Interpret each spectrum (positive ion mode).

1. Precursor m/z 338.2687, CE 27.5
m=57.034 h=12 [C3H5O+]
m=62.061 h=100 [C2H8NO+]
m=67.055 h=12 [C5H7+]
m=79.055 h=12 [C6H7+]
m=81.071 h=12 [C6H9+]
m=91.055 h=9 [C7H7+]
m=93.071 h=13 [C7H9+]
m=95.086 h=12 [C7H11+]
m=105.070 h=7 [C8H9+]
m=107.086 h=10 [C8H11+]
m=121.102 h=8 [C9H13+]
m=282.243 h=8 [C17H32NO2+ loss of C3H4O]
m=320.258 h=48 [C20H34NO2+ loss of H2O]
m=338.270 h=14 [precursor]
Assignment: Tentatively the lipid NAE 18:3;O (C20H35NO3, [M+H]+). Confidence 0.56.

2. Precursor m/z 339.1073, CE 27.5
m=70.052 h=8
m=70.066 h=5
m=72.082 h=8
m=84.081 h=5
m=85.029 h=5 [C4H5O2+]
m=91.055 h=13 [C7H7+]
m=114.103 h=3
m=119.049 h=25 [C8H7O+]
m=137.060 h=4
m=145.029 h=6 [C9H5O2+ loss of C7H14O6]
m=147.044 h=100 [C9H7O2+ loss of C7H12O6]
m=177.055 h=10 [C10H9O3+ loss of C6H10O5]
m=219.029 h=9 [C11H7O5+ loss of C5H12O3]
m=261.039 h=5 [C13H9O6+ loss of C3H10O2]
Assignment: Likely O=C(C=Cc1ccc(O)cc1)OC1CC(O)(C(=O)O)CC(O)C1O or a close isomer (C16H18O8, [M+H]+). Confidence 0.81.
Structure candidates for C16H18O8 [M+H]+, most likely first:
  0.46 O=C(C=Cc1ccc(O)cc1)OC1CC(O)(C(=O)O)CC(O)C1O
  0.14 4-P-Coumaroylquinic acid, O=C(C=Cc1ccc(O)cc1)OC1C(O)CC(O)(C(=O)O)CC1O
  0.05 O=C(C=Cc1ccc(O)cc1)OC(=O)C1(O)CC(O)C(O)C(O)C1
  0.04 O=C(C=Cc1ccc(O)cc1)OC1(C(=O)O)CC(O)C(O)C(O)C1
  0.31 not listed

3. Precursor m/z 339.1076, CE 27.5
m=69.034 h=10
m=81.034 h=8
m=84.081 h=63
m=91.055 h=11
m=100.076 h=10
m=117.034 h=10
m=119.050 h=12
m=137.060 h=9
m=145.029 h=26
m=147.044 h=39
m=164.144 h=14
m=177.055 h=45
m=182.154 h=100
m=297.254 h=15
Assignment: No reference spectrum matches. No confident formula. Losses from the precursor: C6H10O5 to 177.055. Fragments with one fitting formula: 137.060 C8H9O2+, 100.076 C5H10NO+.

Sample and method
Organism listed for the study: Albizia julibrissin
Mass spectrometer: Q Exactive
Study: Reference metabolome of Albizia julibrissin, several tissues, redundant spectra removed
